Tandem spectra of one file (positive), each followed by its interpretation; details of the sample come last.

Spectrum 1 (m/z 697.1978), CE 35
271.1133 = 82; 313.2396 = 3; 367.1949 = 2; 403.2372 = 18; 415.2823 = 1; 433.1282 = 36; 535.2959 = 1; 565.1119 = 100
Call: Ion formula probably C31H37O18+. This scan alone may not settle the call. Much of the strong signal is not assigned to this ion. It comes off at 43.1 min.

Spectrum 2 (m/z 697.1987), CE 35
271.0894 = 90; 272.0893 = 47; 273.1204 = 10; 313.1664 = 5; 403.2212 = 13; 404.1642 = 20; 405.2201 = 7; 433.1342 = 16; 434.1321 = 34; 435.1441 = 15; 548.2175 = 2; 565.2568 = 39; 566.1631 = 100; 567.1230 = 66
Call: Ion formula probably C31H37O18+. This scan alone may not settle the call. It comes off at 43.2 min.

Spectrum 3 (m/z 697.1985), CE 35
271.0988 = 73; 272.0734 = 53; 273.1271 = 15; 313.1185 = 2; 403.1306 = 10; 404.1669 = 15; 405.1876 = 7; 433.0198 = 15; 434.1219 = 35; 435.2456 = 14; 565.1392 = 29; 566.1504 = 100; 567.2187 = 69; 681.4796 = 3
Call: Ion formula probably C31H37O18+. This scan alone may not settle the call. It comes off at 43.3 min.

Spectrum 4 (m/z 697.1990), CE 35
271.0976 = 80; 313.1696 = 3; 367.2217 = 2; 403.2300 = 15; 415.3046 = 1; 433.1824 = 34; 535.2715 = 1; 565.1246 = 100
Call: Formula candidates: C32H33N4O14+ (score 0.13, explains 94%). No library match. It comes off at 43.1 min.

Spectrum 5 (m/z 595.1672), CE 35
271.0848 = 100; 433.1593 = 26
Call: The ion is C27H31O15+. This scan alone may not settle the call. Much of the strong signal is not assigned to this ion. It comes off at 43.0 min.

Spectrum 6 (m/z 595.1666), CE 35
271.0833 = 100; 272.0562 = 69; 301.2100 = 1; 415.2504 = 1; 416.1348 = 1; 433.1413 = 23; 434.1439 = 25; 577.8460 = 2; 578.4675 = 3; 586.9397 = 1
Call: The ion is C27H31O15+. This scan alone may not settle the call. It comes off at 43.1 min.

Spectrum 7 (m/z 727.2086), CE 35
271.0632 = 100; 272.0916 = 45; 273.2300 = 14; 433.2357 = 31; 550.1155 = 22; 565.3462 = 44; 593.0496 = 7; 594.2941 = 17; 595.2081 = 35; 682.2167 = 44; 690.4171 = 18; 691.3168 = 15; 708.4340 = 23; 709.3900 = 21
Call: Formula candidates: C24H45N2O19P2+ (score 0.10, explains 59%). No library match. It comes off at 43.9 min.

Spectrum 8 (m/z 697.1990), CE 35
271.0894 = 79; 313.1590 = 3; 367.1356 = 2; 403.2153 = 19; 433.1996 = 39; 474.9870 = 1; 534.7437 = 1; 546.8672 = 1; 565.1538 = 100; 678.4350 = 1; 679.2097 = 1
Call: Formula candidates: C32H33N4O14+ (score 0.12, explains 86%). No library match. It comes off at 43.0 min.

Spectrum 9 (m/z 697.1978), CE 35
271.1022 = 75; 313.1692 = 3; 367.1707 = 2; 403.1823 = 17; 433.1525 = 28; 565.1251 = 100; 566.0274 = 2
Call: Ion formula probably C31H37O18+. This scan alone may not settle the call. It comes off at 43.1 min.

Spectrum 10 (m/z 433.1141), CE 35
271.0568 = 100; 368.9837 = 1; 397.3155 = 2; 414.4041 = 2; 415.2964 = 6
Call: Formula candidates: C22H25O5S2+ (score 0.30, explains 61%). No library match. It comes off at 44.6 min.

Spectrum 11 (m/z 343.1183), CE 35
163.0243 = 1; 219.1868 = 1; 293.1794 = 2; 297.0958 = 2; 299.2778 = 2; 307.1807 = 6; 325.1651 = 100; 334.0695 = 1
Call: Ion formula probably C19H19O6+. This scan alone may not settle the call. Much of the strong signal is not assigned to this ion. It comes off at 43.8 min.

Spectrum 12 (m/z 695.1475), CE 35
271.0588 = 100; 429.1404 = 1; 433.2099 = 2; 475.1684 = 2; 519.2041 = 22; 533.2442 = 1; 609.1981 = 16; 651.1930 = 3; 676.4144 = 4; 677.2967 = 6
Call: Formula candidates: C25H38NaO17P2+ (score 0.42, explains 76%). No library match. It comes off at 44.5 min.

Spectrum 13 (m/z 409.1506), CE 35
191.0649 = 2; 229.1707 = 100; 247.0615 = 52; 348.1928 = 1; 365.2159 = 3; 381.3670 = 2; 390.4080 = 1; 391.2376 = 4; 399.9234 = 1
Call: Formula candidates: C21H21N4O5+ (score 0.43, explains 64%). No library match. It comes off at 43.5 min.

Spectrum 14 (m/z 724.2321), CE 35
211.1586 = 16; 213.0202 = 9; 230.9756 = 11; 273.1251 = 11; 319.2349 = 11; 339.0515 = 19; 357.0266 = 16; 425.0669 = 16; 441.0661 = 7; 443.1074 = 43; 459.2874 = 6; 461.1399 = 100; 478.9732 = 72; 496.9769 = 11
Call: Formula candidates: C33H39N3NaO14+ (score 0.29, explains 90%). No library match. It comes off at 44.8 min.

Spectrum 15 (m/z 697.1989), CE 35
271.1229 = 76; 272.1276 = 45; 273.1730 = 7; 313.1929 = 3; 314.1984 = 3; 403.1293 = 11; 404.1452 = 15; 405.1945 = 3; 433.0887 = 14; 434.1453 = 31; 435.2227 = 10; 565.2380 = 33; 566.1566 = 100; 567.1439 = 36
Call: Ion formula probably C31H37O18+. This scan alone may not settle the call. Much of the strong signal is not assigned to this ion. It comes off at 43.2 min.

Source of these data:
Listed for the study as a whole: Petroselinum crispum, blank sample
Instrument: LTQ-FT (Thermo Fisher Scientific)
Sample: organism: Petroselinum crispum; tissue: root; cultivar: Paramount; treatment: cultivation shelf grown
Data set: LC-MS analysis of parsley
Repository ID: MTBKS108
